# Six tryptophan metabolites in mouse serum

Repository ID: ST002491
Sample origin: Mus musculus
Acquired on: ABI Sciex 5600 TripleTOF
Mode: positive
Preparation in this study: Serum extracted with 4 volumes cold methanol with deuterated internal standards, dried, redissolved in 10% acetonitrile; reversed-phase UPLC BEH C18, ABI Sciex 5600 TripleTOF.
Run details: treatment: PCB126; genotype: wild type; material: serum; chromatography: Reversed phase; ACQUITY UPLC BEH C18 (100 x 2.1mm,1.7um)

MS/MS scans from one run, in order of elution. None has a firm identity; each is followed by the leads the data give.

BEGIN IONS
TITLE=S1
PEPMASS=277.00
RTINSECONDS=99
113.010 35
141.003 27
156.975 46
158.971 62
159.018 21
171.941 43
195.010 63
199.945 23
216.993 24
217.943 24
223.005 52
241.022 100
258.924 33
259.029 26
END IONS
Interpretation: Likely inorganic or metal-containing ion. This scan alone may not settle the call. Confidence 0.78.

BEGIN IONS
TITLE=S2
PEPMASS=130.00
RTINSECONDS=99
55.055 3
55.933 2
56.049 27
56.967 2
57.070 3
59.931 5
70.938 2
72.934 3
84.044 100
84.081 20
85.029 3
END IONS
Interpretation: Likely inorganic or metal-containing ion. This scan alone may not settle the call. Confidence 0.78.

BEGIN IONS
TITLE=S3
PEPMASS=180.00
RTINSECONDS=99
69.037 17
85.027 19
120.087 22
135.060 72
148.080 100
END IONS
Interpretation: Likely inorganic or metal-containing ion. This scan alone may not settle the call. Confidence 0.78.

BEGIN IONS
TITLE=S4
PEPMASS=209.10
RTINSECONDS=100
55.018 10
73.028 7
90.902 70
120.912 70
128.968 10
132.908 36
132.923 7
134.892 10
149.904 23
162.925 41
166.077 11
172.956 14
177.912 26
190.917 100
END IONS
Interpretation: Likely inorganic or metal-containing ion. Confidence 0.80. The spectrum may be mixed.

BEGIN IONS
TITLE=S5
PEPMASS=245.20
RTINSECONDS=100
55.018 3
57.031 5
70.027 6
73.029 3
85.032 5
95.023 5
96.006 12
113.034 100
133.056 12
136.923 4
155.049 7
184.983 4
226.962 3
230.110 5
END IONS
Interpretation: Likely inorganic or metal-containing ion. This scan alone may not settle the call. Confidence 0.78.

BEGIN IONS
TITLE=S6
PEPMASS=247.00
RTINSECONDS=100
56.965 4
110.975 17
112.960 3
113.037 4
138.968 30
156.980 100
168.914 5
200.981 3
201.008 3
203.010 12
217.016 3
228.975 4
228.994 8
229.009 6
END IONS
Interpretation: Likely inorganic or metal-containing ion. Confidence 0.80.

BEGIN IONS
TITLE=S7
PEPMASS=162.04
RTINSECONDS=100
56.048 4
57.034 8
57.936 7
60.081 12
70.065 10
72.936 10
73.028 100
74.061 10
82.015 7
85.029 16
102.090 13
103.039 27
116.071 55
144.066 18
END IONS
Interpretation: No annotation.

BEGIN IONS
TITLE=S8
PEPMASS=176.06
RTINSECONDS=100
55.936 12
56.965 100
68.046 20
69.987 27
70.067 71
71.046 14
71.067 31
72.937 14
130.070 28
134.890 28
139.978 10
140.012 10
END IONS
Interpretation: Likely inorganic or metal-containing ion. This scan alone may not settle the call. Confidence 0.78.

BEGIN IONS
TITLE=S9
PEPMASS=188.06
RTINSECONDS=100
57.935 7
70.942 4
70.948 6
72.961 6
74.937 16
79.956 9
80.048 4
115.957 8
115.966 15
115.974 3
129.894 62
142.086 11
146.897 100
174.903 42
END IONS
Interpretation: Likely inorganic or metal-containing ion. Confidence 0.80.

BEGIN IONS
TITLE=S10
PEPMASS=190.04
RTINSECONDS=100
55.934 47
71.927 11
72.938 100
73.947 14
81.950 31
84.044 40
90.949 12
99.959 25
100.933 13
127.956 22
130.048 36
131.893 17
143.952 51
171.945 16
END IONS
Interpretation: Likely inorganic or metal-containing ion. Confidence 0.80.

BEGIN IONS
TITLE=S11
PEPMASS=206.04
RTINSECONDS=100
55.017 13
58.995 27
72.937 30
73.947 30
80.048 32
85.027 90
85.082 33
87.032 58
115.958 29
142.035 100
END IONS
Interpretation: Likely inorganic or metal-containing ion. This scan alone may not settle the call. Confidence 0.78.

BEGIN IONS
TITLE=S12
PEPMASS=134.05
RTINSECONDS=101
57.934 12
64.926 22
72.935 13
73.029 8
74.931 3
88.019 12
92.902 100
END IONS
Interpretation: Likely inorganic or metal-containing ion. Confidence 0.80.

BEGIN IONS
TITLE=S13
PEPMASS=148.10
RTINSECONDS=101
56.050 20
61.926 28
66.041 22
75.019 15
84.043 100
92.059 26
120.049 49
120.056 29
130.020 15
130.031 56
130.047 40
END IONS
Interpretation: Likely inorganic or metal-containing ion. This scan alone may not settle the call. Confidence 0.78.

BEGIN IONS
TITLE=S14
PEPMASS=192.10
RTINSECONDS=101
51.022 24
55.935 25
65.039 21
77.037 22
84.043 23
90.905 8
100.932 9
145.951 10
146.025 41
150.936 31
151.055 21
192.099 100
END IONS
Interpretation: Likely inorganic or metal-containing ion. This scan alone may not settle the call. Confidence 0.78.

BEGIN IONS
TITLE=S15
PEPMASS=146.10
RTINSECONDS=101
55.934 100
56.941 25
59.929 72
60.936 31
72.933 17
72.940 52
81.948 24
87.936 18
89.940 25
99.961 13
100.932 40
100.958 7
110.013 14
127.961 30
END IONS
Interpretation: Likely inorganic or metal-containing ion. This scan alone may not settle the call. Confidence 0.78.

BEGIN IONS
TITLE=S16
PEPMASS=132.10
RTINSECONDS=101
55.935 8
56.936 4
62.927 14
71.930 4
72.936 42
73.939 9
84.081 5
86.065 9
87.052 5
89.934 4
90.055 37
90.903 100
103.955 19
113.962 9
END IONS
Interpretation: No annotation.

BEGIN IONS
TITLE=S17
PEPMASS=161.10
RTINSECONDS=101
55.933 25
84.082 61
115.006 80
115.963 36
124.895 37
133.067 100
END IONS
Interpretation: Likely inorganic or metal-containing ion. This scan alone may not settle the call. Confidence 0.78.

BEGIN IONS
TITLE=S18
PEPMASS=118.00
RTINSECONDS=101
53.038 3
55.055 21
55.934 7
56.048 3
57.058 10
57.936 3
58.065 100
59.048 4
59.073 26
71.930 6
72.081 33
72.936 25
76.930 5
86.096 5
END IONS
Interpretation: Likely inorganic or metal-containing ion. This scan alone may not settle the call. Confidence 0.78.

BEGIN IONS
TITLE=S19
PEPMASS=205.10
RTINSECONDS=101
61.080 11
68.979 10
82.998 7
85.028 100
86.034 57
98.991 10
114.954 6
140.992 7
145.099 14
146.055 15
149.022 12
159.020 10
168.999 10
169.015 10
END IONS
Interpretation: Likely inorganic or metal-containing ion. This scan alone may not settle the call. Confidence 0.78.

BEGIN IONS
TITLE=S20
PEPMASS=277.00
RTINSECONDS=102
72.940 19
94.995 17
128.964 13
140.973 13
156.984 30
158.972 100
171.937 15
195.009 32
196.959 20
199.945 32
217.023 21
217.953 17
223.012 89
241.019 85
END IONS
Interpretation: Likely inorganic or metal-containing ion. This scan alone may not settle the call. Confidence 0.78. The spectrum may be mixed.

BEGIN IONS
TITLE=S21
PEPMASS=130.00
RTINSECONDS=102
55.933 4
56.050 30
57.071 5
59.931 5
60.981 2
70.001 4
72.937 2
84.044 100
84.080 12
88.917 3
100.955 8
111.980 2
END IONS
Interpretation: Likely inorganic or metal-containing ion. This scan alone may not settle the call. Confidence 0.78.

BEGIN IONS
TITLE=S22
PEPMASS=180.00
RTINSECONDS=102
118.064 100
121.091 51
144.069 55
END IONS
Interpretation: Likely inorganic or metal-containing ion. This scan alone may not settle the call. Confidence 0.78.

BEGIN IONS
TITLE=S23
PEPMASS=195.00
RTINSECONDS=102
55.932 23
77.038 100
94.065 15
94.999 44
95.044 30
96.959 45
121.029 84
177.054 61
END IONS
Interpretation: No annotation.

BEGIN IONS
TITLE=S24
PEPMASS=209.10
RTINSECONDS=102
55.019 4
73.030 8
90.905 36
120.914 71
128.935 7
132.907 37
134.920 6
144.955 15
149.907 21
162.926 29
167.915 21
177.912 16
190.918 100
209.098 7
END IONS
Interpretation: Likely inorganic or metal-containing ion. Confidence 0.80.

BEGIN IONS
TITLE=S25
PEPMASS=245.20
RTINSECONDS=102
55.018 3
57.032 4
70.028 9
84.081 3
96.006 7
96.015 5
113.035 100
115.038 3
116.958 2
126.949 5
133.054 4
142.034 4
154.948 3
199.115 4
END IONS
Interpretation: Likely inorganic or metal-containing ion. This scan alone may not settle the call. Confidence 0.78.

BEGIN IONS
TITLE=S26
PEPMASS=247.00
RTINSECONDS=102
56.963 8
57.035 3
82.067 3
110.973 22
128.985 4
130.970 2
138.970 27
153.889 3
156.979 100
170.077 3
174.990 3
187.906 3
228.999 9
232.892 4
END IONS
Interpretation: Likely inorganic or metal-containing ion. Confidence 0.80.

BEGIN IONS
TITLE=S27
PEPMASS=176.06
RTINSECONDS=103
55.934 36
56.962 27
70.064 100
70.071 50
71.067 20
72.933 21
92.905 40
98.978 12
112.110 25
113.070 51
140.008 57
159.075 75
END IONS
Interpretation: Likely inorganic or metal-containing ion. This scan alone may not settle the call. Confidence 0.78.

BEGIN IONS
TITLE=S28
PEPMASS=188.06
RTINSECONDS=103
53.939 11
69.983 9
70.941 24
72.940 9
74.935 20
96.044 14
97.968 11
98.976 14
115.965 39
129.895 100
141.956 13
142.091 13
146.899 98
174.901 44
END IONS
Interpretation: Likely inorganic or metal-containing ion. Confidence 0.80.

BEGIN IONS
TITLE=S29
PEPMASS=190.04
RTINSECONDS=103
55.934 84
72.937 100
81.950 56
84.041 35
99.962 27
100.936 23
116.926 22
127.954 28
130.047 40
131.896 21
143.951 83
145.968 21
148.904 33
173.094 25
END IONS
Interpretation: Likely inorganic or metal-containing ion. This scan alone may not settle the call. Confidence 0.78.
